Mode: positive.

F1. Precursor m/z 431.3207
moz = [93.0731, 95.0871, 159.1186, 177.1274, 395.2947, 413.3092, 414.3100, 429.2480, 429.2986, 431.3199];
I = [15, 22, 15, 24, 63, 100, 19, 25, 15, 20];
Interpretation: Candidate ion formulas, none certain: C24H47O4S+ 0.13. Losses from the precursor: H2O to 413.3092. Retention 4.6 min.

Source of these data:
Sample origin: Homo sapiens
Mass spectrometer: maXis
Preparation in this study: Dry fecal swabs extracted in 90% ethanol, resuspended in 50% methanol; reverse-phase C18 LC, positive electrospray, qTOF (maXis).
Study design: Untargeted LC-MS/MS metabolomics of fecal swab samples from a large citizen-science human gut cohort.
Material: feces
Clinical group: unhealthy (not otherwise specified)
Extract: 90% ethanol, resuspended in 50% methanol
Title: AmericanGut3K dataset
Tags: Fecal
